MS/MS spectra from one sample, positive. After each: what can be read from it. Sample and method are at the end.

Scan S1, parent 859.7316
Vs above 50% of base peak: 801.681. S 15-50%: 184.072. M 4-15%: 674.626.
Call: Ion formula probably C49H100N2O7P+. A better scan would help confirm this. Estimated probability 0.70. RT 8.0 min.
Assigned peaks: 184.072 C9H12O4+• | 801.681 C46H94N2O6P+ (C3H6O lost)

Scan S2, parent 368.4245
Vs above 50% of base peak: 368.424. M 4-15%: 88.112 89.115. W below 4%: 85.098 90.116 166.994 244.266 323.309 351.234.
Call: Ion formula probably C25H54N+. Estimated probability 0.58. RT 8.6 min.
Assigned peaks: 88.112 C5H14N+ | 368.424 precursor
Ranked candidates for C25H54N [M]+: icosyl-dimethyl-propylazanium, CCCCCCCCCCCCCCCCCCCC[N+](C)(C)CCC 0.23 | other 0.77

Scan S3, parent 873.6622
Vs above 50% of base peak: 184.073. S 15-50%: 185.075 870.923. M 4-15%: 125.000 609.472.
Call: Ion formula probably C52H91NO7P+. What was isolated is the M+1 isotope of that ion. Estimated probability 0.52. RT 8.9 min.

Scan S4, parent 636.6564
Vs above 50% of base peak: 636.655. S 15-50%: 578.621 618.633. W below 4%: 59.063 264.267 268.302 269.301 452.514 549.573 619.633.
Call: Probably Cer 42:0;O2, C42H85NO3, as [M+H-H2O]+. What was isolated is the M+2 isotope of that ion. Estimated probability 0.76. RT 8.9 min.

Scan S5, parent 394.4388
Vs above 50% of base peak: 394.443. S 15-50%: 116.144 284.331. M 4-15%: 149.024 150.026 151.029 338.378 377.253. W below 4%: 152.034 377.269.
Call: Low-mass fragments fit 116.144 C7H18N+. RT 9.1 min.

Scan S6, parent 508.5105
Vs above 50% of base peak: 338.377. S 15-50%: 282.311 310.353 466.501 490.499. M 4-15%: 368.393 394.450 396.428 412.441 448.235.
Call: Precursor loses H2O to 490.499, C2H2O to 466.501. Tentative formulas, best first: C33H66NO2+ (score 0.92, explains 39%). If C33H66NO2+: main product ions: 490.499 C33H64NO+, 466.501 C31H64NO+, 338.377 C23H48N+. RT 9.2 min.

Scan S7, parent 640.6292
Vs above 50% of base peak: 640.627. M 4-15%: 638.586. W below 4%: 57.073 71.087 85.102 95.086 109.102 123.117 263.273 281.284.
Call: Low-mass fragments fit 123.117 C9H15+, 109.102 C8H13+, 95.086 C7H11+. RT 9.2 min.

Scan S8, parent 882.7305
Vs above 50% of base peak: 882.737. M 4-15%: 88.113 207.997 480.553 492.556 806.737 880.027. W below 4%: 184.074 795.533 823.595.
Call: Ion formula probably C52H101NO7P+. RT 9.5 min.

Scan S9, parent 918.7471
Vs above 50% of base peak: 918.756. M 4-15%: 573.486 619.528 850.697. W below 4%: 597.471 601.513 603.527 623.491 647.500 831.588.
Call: Ion formula probably C59H98NO6+. What was isolated is the M+2 isotope of that ion. Estimated probability 0.78. RT 9.9 min.

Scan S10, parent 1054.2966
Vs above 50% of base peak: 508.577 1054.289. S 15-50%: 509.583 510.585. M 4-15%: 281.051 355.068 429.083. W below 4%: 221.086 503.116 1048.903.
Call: Reads as siloxane background ion. Estimated probability 0.95. RT 9.9 min.

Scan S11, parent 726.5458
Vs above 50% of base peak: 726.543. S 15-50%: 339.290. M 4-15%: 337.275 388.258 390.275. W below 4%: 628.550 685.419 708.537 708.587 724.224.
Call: C41H77NO7P+; most likely C41H76NO7P as [M+H]+. No structure assigned. Class: Glycerophospholipids. Estimated probability 0.70. RT 10.5 min.
Assigned peaks: 337.275 C21H37O3+ | 339.290 C21H39O3+ | 390.275 C20H41NO4P+ | 726.543 precursor

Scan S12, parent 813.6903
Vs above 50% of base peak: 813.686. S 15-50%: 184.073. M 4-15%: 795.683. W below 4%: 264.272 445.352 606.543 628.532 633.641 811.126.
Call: C47H94N2O6P+; most likely C47H93N2O6P as [M+H]+. No structure assigned. Class: Sphingolipids. Estimated probability 0.92. RT 11.0 min.
Assigned peaks: 184.073 C5H15NO4P+ | 813.686 precursor

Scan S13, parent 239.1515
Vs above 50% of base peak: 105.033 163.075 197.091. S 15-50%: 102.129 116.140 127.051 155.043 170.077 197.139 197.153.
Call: Low-mass fragments fit 102.129 C6H16N+. RT 11.6 min.

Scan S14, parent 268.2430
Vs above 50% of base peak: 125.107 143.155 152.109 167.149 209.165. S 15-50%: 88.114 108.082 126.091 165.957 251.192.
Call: Unassigned. RT 11.6 min.

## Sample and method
Species: Mus musculus
Study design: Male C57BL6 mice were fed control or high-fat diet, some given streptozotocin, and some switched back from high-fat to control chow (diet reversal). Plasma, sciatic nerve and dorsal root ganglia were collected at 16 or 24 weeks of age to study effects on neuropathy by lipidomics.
Material: dorsal root ganglia
Strain: C57BL/6
Time: 24 weeks of age
Treatment: control diet
Study: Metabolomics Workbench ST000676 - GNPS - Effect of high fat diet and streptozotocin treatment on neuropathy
